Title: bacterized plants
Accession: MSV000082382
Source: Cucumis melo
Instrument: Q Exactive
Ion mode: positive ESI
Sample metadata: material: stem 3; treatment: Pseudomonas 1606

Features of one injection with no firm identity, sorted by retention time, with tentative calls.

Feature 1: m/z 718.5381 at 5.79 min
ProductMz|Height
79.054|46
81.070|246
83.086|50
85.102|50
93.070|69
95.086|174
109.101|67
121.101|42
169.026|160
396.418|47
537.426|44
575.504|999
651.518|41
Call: [M+NH4]+ of C39H73O8P; a weak lead is 1-palmitoyl-2-linoleoyl-glycero-3-phosphoethanol, CCCCCC=CCC=CCCCCCCCC(=O)OC(COC(=O)CCCCCCCCCCCCCCC)COP(=O)(O)OCC or something close to it. Class: Glycerophospholipids. (p = 0.64).
Annotated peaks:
- m/z 575.504 C37H67O4+
- m/z 169.026 C4H10O5P+
- m/z 109.101 C8H13+
- m/z 95.086 C7H11+
- m/z 93.070 C7H9+
- m/z 85.102 C6H13+
- m/z 83.086 C6H11+
- m/z 81.070 C6H9+
- m/z 79.054 C6H7+
Possible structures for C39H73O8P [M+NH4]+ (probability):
- 1-palmitoyl-2-linoleoyl-glycero-3-phosphoethanol, CCCCCC=CCC=CCCCCCCCC(=O)OC(COC(=O)CCCCCCCCCCCCCCC)COP(=O)(O)OCC: 64%
- CCCCCC=CCC=CCCCCCCCC(=O)OCC(COP(=O)(O)OCC)OC(=O)CCCCCCCCCCCCCCC: 10%
- CCCCCCCC=CCCCCCCCC(=O)OCC(COP(=O)(O)OCC)OC(=O)CCCCCCCC=CCCCCCCC: 3%
- none of these: 23%

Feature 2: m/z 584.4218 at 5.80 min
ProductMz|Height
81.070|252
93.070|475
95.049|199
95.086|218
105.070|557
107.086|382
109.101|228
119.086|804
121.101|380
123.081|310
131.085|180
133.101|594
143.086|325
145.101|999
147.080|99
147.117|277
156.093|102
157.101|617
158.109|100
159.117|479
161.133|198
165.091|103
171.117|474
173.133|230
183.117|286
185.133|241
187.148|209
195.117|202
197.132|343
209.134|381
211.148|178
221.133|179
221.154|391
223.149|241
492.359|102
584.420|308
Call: Low-mass fragments fit 173.133 C13H17+, 171.117 C13H15+, 165.091 C10H13O2+, 161.133 C12H17+, 159.117 C12H15+, 157.101 C12H13+, 147.117 C11H15+, 145.101 C11H13+, 143.086 C11H11+, 133.101 C10H13+, 131.085 C10H11+, 123.081 C8H11O+, 119.086 C9H11+, 109.101 C8H13+, 107.086 C8H11+, 105.070 C8H9+, 95.086 C7H11+, 95.049 C6H7O+, 93.070 C7H9+, 81.070 C6H9+. Ranked ion formulas (unconfirmed): C38H54N3O2+ 0.35. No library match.

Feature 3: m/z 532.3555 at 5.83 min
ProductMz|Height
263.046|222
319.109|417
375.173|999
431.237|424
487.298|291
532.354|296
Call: Mass differences fit C2H7N to 487.298. Ranked ion formulas (unconfirmed): C31H51NO4P+ 0.26. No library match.

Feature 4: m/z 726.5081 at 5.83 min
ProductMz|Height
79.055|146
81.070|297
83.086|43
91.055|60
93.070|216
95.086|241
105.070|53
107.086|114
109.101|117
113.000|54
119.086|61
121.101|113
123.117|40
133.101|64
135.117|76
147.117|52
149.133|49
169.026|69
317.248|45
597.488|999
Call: [M+NH4]+ of C40H69O8P; a weak lead is CCC=CCC=CCC=CCCCCCCCC(=O)OC(COC(=O)CCCCCCCC=CCC=CCCCCC)COP(=O)(O)OC or something close to it. Class: Glycerophospholipids. (p = 0.66).
Annotated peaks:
- m/z 317.248 C21H33O2+
- m/z 169.026 C4H10O5P+
- m/z 149.133 C11H17+
- m/z 147.117 C11H15+
- m/z 135.117 C10H15+
- m/z 133.101 C10H13+
- m/z 123.117 C9H15+
- m/z 119.086 C9H11+
- m/z 113.000 CH6O4P+
- m/z 109.101 C8H13+
- m/z 107.086 C8H11+
- m/z 105.070 C8H9+
- m/z 95.086 C7H11+
- m/z 93.070 C7H9+
- m/z 91.055 C7H7+
- m/z 83.086 C6H11+
- m/z 81.070 C6H9+
- m/z 79.055 C6H7+
Possible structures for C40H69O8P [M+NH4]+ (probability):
- CCC=CCC=CCC=CCCCCCCCC(=O)OC(COC(=O)CCCCCCCC=CCC=CCCCCC)COP(=O)(O)OC: 66%
- CCC=CCC=CCC=CCCCCCCCCCC(=O)OC(COC(=O)CCCCCCCC=CCC=CCCC)COP(=O)(O)OC: 4%
- none of these: 30%

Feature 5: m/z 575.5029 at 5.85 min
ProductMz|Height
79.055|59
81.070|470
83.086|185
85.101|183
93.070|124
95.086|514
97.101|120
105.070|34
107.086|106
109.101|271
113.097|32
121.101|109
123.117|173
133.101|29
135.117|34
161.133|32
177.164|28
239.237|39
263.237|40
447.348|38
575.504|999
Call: Ranked ion formulas (unconfirmed): C37H67O4+ 0.56. Under C37H67O4+: assigned ions: 447.348 C28H47O4+, 263.237 C18H31O+, 239.237 C16H31O+, 177.164 C13H21+, 161.133 C12H17+, 135.117 C10H15+, 133.101 C10H13+, 123.117 C9H15+, 113.097 C7H13O+, 109.101 C8H13+, 107.086 C8H11+, 105.070 C8H9+, 97.101 C7H13+, 95.086 C7H11+, 93.070 C7H9+, 85.101 C6H13+, 83.086 C6H11+, 81.070 C6H9+, 79.055 C6H7+. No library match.

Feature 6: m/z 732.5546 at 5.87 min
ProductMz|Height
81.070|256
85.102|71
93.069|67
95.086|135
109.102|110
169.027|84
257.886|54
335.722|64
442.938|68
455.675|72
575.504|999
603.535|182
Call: Ion C40H79NO8P+, likely [M+NH4]+ of C40H75O8P; structure open. (p = 0.94).
Annotated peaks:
- m/z 603.535 C39H71O4+
- m/z 575.504 C37H67O4+
- m/z 169.027 C4H10O5P+
- m/z 109.102 C8H13+
- m/z 95.086 C7H11+
- m/z 93.069 C7H9+
- m/z 85.102 C6H13+
- m/z 81.070 C6H9+
Possible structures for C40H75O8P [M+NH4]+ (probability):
- CCCCCC=CCC=CCCCCCCCC(=O)OC(COC(=O)CCCCCCCCCCCCCCC)COP(=O)(O)OCCC: 30%
- CCCCCC=CCC=CCCCCCCCCCC(=O)OC(COC(=O)CCCCCCCCCCCCCCC)COP(=O)(O)OC: 15%
- CCCCCCCCC=CCCCCCCCC(=O)OCC(COP(=O)(O)OC)OC(=O)CCCCCCCC=CCCCCCCCC: 12%
- none of these: 43%

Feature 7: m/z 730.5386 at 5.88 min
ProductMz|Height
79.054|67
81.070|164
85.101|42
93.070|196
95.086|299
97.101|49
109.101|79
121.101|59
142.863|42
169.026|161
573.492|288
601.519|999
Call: Tentative composition C40H77NO8P+. (p = 0.55).
Annotated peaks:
- m/z 601.519 C39H69O4+
- m/z 169.026 C4H10O5P+
- m/z 109.101 C8H13+
- m/z 97.101 C7H13+
- m/z 95.086 C7H11+
- m/z 93.070 C7H9+
- m/z 85.101 C6H13+
- m/z 81.070 C6H9+
- m/z 79.054 C6H7+

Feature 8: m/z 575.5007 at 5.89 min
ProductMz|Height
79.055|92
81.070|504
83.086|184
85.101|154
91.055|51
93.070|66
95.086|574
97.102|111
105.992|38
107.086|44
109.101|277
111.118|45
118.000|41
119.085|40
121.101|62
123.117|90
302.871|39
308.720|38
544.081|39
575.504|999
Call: Ranked ion formulas (unconfirmed): C32H67N2O6+ 0.55. Under C32H67N2O6+: assigned ions: 123.117 C9H15+, 119.085 C9H11+, 111.118 C8H15+, 109.101 C8H13+, 107.086 C8H11+, 97.102 C7H13+, 95.086 C7H11+, 93.070 C7H9+, 91.055 C7H7+, 85.101 C6H13+, 83.086 C6H11+, 81.070 C6H9+, 79.055 C6H7+. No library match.

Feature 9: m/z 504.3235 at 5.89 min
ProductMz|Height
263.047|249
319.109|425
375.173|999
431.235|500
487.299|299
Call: [M+NH4]+ of C29H43O4P; best candidate, uncertain: CC(C)(C)c1cc2c(c(C(C)(C)C)c1)OP(=O)(O)Oc1c(cc(C(C)(C)C)cc1C(C)(C)C)C2. (p = 0.63).
Annotated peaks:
- m/z 487.299 C29H44O4P+ (loss of NH3)
- m/z 431.235 C25H36O4P+ (loss of C4H11N)
- m/z 375.173 C21H28O4P+
- m/z 319.109 C17H20O4P+
- m/z 263.047 C13H12O4P+
Possible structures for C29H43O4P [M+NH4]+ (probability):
- CC(C)(C)c1cc2c(c(C(C)(C)C)c1)OP(=O)(O)Oc1c(cc(C(C)(C)C)cc1C(C)(C)C)C2: 63%
- none of these: 37%

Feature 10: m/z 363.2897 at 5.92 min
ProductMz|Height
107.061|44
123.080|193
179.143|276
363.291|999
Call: Tentative composition C23H39O3+. This scan alone may not settle the call. (p = 0.89).
Annotated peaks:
- m/z 363.291 C23H39O3+ (precursor)
- m/z 179.143 C12H19O+
- m/z 123.080 C8H11O+

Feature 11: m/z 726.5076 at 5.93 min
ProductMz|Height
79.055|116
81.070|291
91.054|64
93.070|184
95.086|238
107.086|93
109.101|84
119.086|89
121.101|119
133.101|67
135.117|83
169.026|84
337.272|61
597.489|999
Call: [M+NH4]+ of C40H69O8P; a weak lead is CCC=CCC=CCC=CCCCCCCCC(=O)OC(COC(=O)CCCCCCCC=CCC=CCCCCC)COP(=O)(O)OC or something close to it. (p = 0.66).
Annotated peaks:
- m/z 597.489 C39H65O4+
- m/z 169.026 C4H10O5P+
- m/z 135.117 C10H15+
- m/z 133.101 C10H13+
- m/z 119.086 C9H11+
- m/z 109.101 C8H13+
- m/z 107.086 C8H11+
- m/z 95.086 C7H11+
- m/z 93.070 C7H9+
- m/z 91.054 C7H7+
- m/z 81.070 C6H9+
- m/z 79.055 C6H7+
Possible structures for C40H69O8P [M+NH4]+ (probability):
- CCC=CCC=CCC=CCCCCCCCC(=O)OC(COC(=O)CCCCCCCC=CCC=CCCCCC)COP(=O)(O)OC: 66%
- CCC=CCC=CCC=CCCCCCCCCCC(=O)OC(COC(=O)CCCCCCCC=CCC=CCCC)COP(=O)(O)OC: 4%
- none of these: 30%

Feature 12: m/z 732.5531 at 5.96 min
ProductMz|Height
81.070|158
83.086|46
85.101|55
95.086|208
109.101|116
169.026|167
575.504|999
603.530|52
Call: Ion C40H79NO8P+, likely [M+NH4]+ of C40H75O8P; structure open. This scan alone may not settle the call. (p = 0.81).
Annotated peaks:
- m/z 575.504 C37H67O4+
- m/z 169.026 C4H10O5P+
- m/z 109.101 C8H13+
- m/z 95.086 C7H11+
- m/z 85.101 C6H13+
- m/z 83.086 C6H11+
- m/z 81.070 C6H9+
Possible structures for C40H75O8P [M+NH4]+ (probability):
- CCCCCC=CCC=CCCCCCCCC(=O)OC(COC(=O)CCCCCCCCCCCCCCC)COP(=O)(O)OCCC: 28%
- CCCCCC=CCC=CCCCCCCCCCC(=O)OC(COC(=O)CCCCCCCCCCCCCCC)COP(=O)(O)OC: 12%
- CCCCCCCCC=CCCCCCCCC(=O)OCC(COP(=O)(O)OC)OC(=O)CCCCCCCC=CCCCCCCCC: 9%
- none of these: 51%

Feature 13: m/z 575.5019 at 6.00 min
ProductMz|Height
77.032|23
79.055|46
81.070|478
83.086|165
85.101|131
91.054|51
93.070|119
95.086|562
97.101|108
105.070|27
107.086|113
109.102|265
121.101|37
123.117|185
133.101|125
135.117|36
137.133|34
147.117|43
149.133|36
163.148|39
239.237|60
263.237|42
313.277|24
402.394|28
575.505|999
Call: Low-mass fragments fit 163.148 C12H19+, 147.117 C11H15+, 137.133 C10H17+, 135.117 C10H15+, 133.101 C10H13+, 123.117 C9H15+, 109.102 C8H13+, 107.086 C8H11+, 97.101 C7H13+, 95.086 C7H11+, 93.070 C7H9+, 91.054 C7H7+, 85.101 C6H13+, 83.086 C6H11+, 81.070 C6H9+, 79.055 C6H7+. Ranked ion formulas (unconfirmed): C35H68NaO4+ 0.12. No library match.

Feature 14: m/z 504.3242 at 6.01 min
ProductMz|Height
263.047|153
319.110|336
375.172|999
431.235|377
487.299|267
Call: [M+NH4]+ of C29H43O4P; best candidate, uncertain: CC(C)(C)c1cc2c(c(C(C)(C)C)c1)OP(=O)(O)Oc1c(cc(C(C)(C)C)cc1C(C)(C)C)C2. (p = 0.63).
Annotated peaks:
- m/z 487.299 C29H44O4P+ (loss of NH3)
- m/z 431.235 C25H36O4P+ (loss of C4H11N)
- m/z 375.172 C21H28O4P+
- m/z 319.110 C17H20O4P+
- m/z 263.047 C13H12O4P+
Possible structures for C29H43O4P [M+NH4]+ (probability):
- CC(C)(C)c1cc2c(c(C(C)(C)C)c1)OP(=O)(O)Oc1c(cc(C(C)(C)C)cc1C(C)(C)C)C2: 63%
- none of these: 37%

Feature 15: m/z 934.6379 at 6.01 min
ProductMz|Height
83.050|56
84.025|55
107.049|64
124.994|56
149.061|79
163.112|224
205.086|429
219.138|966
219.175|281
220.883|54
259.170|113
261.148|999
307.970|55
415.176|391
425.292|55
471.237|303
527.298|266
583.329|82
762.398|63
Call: [M+NH4]+ of C56H84O10; best candidate, uncertain: CC(C)(C)c1cc(CCC(=O)OCC(CO)(COC(=O)CCc2cc(C(C)(C)C)c(O)c(C(C)(C)C)c2)COC(=O)CCc2cc(C(C)(C)C)c(O)c(C(C)(C)C)c2)cc(C(C)(C)C)c1O. This scan alone may not settle the call. (p = 0.61).
Annotated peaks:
- m/z 583.329 C34H47O8+
- m/z 471.237 C27H35O7+
- m/z 415.176 C23H27O7+
- m/z 261.148 C16H21O3+
- m/z 259.170 C17H23O2+
- m/z 219.175 C15H23O+
- m/z 219.138 C14H19O2+
- m/z 205.086 C12H13O3+
- m/z 163.112 C11H15O+
- m/z 149.061 C9H9O2+
- m/z 107.049 C7H7O+
- m/z 83.050 C5H7O+
Possible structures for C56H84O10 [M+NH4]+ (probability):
- CC(C)(C)c1cc(CCC(=O)OCC(CO)(COC(=O)CCc2cc(C(C)(C)C)c(O)c(C(C)(C)C)c2)COC(=O)CCc2cc(C(C)(C)C)c(O)c(C(C)(C)C)c2)cc(C(C)(C)C)c1O: 61%
- none of these: 39%

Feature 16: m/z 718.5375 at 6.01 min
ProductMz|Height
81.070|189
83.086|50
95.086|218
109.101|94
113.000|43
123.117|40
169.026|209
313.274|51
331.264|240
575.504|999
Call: [M+NH4]+ of C39H73O8P; a weak lead is 1-palmitoyl-2-linoleoyl-glycero-3-phosphoethanol, CCCCCC=CCC=CCCCCCCCC(=O)OC(COC(=O)CCCCCCCCCCCCCCC)COP(=O)(O)OCC or something close to it. (p = 0.64).
Annotated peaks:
- m/z 575.504 C37H67O4+
- m/z 331.264 C22H35O2+
- m/z 313.274 C19H37O3+
- m/z 169.026 C4H10O5P+
- m/z 123.117 C9H15+
- m/z 113.000 CH6O4P+
- m/z 109.101 C8H13+
- m/z 95.086 C7H11+
- m/z 83.086 C6H11+
- m/z 81.070 C6H9+
Possible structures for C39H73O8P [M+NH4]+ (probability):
- 1-palmitoyl-2-linoleoyl-glycero-3-phosphoethanol, CCCCCC=CCC=CCCCCCCCC(=O)OC(COC(=O)CCCCCCCCCCCCCCC)COP(=O)(O)OCC: 64%
- CCCCCC=CCC=CCCCCCCCC(=O)OCC(COP(=O)(O)OCC)OC(=O)CCCCCCCCCCCCCCC: 10%
- CCCCCCCC=CCCCCCCCC(=O)OCC(COP(=O)(O)OCC)OC(=O)CCCCCCCC=CCCCCCCC: 3%
- none of these: 23%
